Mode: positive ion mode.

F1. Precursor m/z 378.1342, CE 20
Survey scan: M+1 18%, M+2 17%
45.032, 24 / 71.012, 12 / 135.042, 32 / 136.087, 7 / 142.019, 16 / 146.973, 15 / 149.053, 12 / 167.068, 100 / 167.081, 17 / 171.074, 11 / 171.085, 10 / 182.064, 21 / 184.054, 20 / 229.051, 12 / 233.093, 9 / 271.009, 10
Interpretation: Best ion formula, uncertain: C15H24NO10+. This scan alone may not settle the call. Retention 222 s.
Fragment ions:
- m/z 45.032 C2H5O+
- m/z 71.012 C3H3O2+
- m/z 135.042 C8H7O2+
- m/z 167.068 C9H11O3+
- m/z 182.064 C5H12NO6+ loss of C10H12O4
- m/z 229.051 C13H9O4+ loss of C2H15NO6

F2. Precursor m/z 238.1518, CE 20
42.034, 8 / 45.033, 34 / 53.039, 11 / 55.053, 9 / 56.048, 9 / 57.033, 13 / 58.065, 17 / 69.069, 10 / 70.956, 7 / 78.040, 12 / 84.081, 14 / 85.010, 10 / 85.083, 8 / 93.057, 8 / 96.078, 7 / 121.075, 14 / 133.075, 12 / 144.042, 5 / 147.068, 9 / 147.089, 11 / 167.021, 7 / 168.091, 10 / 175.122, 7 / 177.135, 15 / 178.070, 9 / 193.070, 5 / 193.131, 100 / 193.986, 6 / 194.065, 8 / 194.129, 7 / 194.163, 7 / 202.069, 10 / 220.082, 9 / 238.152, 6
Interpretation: Best ion formula, uncertain: C12H20N3O2+. This scan alone may not settle the call. Retention 222 s.
Fragment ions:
- m/z 42.034 C2H4N+ loss of C10H16N2O2
- m/z 45.033 C2H5O+ loss of C10H15N3O
- m/z 53.039 C4H5+ loss of C8H15N3O2
- m/z 55.053 C4H7+ loss of C8H13N3O2
- m/z 56.048 C3H6N+ loss of C9H14N2O2
- m/z 57.033 C3H5O+ loss of C9H15N3O
- m/z 58.065 C3H8N+ loss of C9H12N2O2
- m/z 69.069 C5H9+ loss of C7H11N3O2
- m/z 84.081 C5H10N+ loss of C7H10N2O2
- m/z 96.078 C6H10N+ loss of C6H10N2O2
- m/z 121.075 C7H9N2+ loss of C5H11NO2
- m/z 133.075 C8H9N2+ loss of C4H11NO2
- m/z 175.122 C11H15N2+ loss of CH5NO2
- m/z 193.131 C11H17N2O+ loss of CH3NO
- m/z 194.163 C11H20N3+ loss of CO2
- m/z 238.152 C12H20N3O2+ (precursor)

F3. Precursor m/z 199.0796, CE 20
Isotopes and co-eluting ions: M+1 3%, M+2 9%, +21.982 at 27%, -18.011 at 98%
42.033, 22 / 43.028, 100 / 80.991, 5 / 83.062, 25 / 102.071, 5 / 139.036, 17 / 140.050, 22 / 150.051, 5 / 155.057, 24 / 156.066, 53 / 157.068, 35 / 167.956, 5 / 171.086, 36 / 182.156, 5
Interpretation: C7H11N4O3+; most likely C7H10N4O3 as [M+H]+. No structure assigned. Retention 222 s.
Fragment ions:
- m/z 42.033 C2H4N+ loss of C5H7N3O3
- m/z 171.086 C6H11N4O2+ loss of CO
Chance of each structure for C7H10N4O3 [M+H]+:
- N-(2-amino-4,6-dimethoxypyrimidin-5-yl)formamide, COc1nc(N)nc(OC)c1NC=O: 0.07
- 6-Amino-5-formamido-1,3-dimethyluracil, Cn1c(N)c(NC=O)c(=O)n(C)c1=O: 0.04
- none of these: 0.89

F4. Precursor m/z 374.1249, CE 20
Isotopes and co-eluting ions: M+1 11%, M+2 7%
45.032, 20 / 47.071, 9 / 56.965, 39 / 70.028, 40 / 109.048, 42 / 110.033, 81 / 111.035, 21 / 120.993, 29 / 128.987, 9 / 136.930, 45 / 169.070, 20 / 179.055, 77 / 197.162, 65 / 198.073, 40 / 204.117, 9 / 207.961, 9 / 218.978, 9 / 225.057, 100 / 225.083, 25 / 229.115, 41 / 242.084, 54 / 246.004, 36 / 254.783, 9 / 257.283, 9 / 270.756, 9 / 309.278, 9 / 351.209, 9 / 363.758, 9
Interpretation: Mass differences fit C5H8O4 to 242.084. Fragments with one fitting formula: 70.028 C3H4NO+, 45.032 C2H5O+. Retention 222 s.

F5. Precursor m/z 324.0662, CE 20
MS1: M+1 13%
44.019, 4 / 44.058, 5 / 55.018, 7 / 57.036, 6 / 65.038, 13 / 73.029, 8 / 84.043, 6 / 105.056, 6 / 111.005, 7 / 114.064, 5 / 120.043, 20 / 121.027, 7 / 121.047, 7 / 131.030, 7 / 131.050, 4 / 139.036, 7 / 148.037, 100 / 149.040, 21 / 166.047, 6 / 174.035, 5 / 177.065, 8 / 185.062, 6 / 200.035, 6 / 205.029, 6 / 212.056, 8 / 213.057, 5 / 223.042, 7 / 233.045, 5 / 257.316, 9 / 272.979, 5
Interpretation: Mass differences fit C6H8O6 to 148.037. Fragments with one fitting formula: 73.029 C3H5O2+, 55.018 C3H3O+. Retention 221 s.

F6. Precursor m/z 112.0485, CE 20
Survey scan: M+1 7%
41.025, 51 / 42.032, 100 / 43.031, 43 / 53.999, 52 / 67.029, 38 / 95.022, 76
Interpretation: Tentatively Cytosine, N=c1ccnc(O)[nH]1 (C4H5N3O, [M+H]+). This scan alone may not settle the call. Retention 222 s.
Fragment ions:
- m/z 42.032 C2H4N+ loss of C2H2N2O
- m/z 67.029 C3H3N2+ loss of CH3NO
- m/z 95.022 C4H3N2O+ loss of NH3
Chance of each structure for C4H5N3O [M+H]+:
- Cytosine, N=c1ccnc(O)[nH]1: 0.60
- none of these: 0.40

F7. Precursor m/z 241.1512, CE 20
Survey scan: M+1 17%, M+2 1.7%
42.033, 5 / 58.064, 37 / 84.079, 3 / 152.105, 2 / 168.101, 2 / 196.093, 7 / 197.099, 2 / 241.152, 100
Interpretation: Best ion formula, uncertain: C12H21N2O3+. Retention 223 s.
Fragment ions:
- m/z 42.033 C2H4N+ loss of C10H17NO3
- m/z 58.064 C3H8N+ loss of C9H13NO3
- m/z 84.079 C5H10N+ loss of C7H11NO3
- m/z 152.105 C9H14NO+ loss of C3H7NO2
- m/z 168.101 C9H14NO2+ loss of C3H7NO
- m/z 241.152 C12H21N2O3+ (precursor)

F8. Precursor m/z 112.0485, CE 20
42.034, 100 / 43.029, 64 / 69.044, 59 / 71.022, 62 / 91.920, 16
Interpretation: Composition C4H6N3O+; not identified further. This scan alone may not settle the call. Retention 221 s.
Fragment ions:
- m/z 42.034 C2H4N+ loss of C2H2N2O
- m/z 69.044 C3H5N2+ loss of HNCO
- m/z 71.022 C2H3N2O+ loss of C2H3N

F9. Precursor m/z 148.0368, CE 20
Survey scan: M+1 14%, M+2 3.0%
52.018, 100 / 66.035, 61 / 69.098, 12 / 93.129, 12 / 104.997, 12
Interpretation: Best ion formula, uncertain: C8H6NO2+. This scan alone may not settle the call. Retention 222 s.
Fragment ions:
- m/z 52.018 C3H2N+ loss of C5H4O2
- m/z 66.035 C4H4N+ loss of C4H2O2
Chance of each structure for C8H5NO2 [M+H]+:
- Indole-5,6-quinone, O=C1C=c2cc[nH]c2=CC1=O: 0.20
- Isatin, O=C1C(O)=Nc2ccccc21: 0.09
- 7bH-oxireno[2,3-c][1,2]benzoxazine, c1ccc2c(c1)ON=C1OC12: 0.07
- none of these: 0.64

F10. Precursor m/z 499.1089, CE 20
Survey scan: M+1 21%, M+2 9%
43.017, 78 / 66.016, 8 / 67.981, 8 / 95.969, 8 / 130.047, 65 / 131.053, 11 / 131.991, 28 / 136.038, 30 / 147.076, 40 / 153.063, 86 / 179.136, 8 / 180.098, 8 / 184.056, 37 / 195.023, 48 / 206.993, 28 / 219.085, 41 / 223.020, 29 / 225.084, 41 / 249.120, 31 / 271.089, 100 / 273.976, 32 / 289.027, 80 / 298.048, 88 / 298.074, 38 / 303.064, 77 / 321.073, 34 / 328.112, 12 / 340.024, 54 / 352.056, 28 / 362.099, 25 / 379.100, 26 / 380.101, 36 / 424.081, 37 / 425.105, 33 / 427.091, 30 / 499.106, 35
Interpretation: Mass differences fit C2H2O3 to 425.105, C2H5NO2 to 424.081. Fragments with one fitting formula: 43.017 C2H3O+. Retention 221 s.

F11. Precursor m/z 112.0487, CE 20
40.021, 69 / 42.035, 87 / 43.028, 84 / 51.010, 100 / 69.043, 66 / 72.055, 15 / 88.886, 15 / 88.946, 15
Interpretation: C4H6N3O+; most likely C4H5N3O as [M+H]+. No structure assigned. This scan alone may not settle the call. Retention 222 s.
Fragment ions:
- m/z 42.035 C2H4N+ loss of C2H2N2O
- m/z 69.043 C3H5N2+ loss of HNCO
Chance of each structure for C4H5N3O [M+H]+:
- Cytosine, N=c1ccnc(O)[nH]1: 0.38
- 1,3-dihydro-1,3,5-triazepin-2-one, O=C1NC=CN=CN1: 0.05
- 4-methanimidoyl-1,3-dihydroimidazol-2-one, N=Cc1c[nH]c(=O)[nH]1: 0.04
- none of these: 0.53

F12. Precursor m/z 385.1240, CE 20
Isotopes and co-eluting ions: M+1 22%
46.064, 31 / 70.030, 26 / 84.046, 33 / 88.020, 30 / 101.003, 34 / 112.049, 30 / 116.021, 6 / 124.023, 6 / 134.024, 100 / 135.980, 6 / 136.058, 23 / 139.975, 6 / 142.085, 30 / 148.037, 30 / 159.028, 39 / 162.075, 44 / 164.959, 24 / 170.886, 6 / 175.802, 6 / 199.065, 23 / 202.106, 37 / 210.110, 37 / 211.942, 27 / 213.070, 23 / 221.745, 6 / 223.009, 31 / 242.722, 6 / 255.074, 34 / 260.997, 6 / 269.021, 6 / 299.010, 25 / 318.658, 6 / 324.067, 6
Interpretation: Tentatively S-adenosylhomocysteine, Nc1ncnc2c1ncn2C1OC(CSCCC(N)C(=O)O)C(O)C1O (C14H20N6O5S, [M+H]+). This scan alone may not settle the call. Retention 222 s.
Fragment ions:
- m/z 46.064 C2H8N+
- m/z 70.030 C3H4NO+
- m/z 88.020 C3H6NS+
- m/z 134.024 C7H4NO2+
- m/z 142.085 C7H12NO2+
- m/z 164.959 C2HN2O5S+
- m/z 210.110 C11H16NO3+ loss of C3H5N5O2S
Chance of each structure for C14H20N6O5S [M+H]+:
- S-adenosylhomocysteine, Nc1ncnc2c1ncn2C1OC(CSCCC(N)C(=O)O)C(O)C1O: 0.57
- Nc1ncnc2c1ncn2C1OC(C(S)CCC(N)C(=O)O)C(O)C1O: 0.04
- none of these: 0.39

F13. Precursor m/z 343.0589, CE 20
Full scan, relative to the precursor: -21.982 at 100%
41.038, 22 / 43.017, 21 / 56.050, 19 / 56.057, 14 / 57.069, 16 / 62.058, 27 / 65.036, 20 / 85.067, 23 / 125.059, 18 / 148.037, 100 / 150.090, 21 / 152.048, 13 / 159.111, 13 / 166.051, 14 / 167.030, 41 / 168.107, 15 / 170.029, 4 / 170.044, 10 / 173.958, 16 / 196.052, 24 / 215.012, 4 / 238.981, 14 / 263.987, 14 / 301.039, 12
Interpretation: Mass differences fit C6H8O6 to 167.030. Fragments with one fitting formula: 62.058 C2H8NO+, 57.069 C4H9+, 56.050 C3H6N+, 43.017 C2H3O+, 41.038 C3H5+. Retention 222 s.

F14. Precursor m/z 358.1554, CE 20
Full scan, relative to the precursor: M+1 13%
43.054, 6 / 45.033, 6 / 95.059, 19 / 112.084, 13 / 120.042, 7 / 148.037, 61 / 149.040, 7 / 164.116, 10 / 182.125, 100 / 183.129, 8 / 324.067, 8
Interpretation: Mass differences fit C6H8O6 to 182.125. Fragments with one fitting formula: 45.033 C2H5O+, 43.054 C3H7+. Retention 221 s.

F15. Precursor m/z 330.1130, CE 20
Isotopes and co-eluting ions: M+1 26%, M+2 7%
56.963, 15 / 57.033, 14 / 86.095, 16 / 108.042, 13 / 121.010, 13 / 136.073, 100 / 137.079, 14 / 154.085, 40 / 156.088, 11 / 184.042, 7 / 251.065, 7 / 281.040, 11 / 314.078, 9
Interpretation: Mass differences fit C6H8O6 to 154.085. Fragments with one fitting formula: 86.095 C5H12N+, 57.033 C3H5O+. Commonly read as 86.095 (leucine or isoleucine immonium), though other structures fit. Retention 221 s.

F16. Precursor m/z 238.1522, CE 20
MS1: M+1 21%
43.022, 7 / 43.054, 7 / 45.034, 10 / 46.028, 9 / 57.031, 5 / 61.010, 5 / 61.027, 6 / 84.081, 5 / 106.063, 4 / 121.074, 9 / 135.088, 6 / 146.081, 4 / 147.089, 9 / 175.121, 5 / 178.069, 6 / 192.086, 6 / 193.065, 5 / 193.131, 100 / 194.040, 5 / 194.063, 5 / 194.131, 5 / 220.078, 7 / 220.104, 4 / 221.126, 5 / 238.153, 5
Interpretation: Best ion formula, uncertain: C12H20N3O2+. This scan alone may not settle the call. Retention 222 s.
Fragment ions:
- m/z 43.054 C3H7+ loss of C9H13N3O2
- m/z 45.034 C2H5O+ loss of C10H15N3O
- m/z 46.028 CH4NO+ loss of C11H16N2O
- m/z 61.027 C2H5O2+ loss of C10H15N3
- m/z 84.081 C5H10N+ loss of C7H10N2O2
- m/z 106.063 C7H8N+ loss of C5H12N2O2
- m/z 121.074 C7H9N2+ loss of C5H11NO2
- m/z 147.089 C9H11N2+ loss of C3H9NO2
- m/z 175.121 C11H15N2+ loss of CH5NO2
- m/z 193.131 C11H17N2O+ loss of CH3NO
- m/z 221.126 C12H17N2O2+ loss of NH3
- m/z 238.153 C12H20N3O2+ (precursor)

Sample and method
Species: Homo sapiens
Acquired on: Bruker TIMS tof MS
Extract: FASP filtrate
Material: urine
Sample: chromatography: Reversed phase; Bruker Intensity Solo 1.8 C18-2 (2.1 × 100 mm 1.8 μm 90 Å); sample source: Urine
Title: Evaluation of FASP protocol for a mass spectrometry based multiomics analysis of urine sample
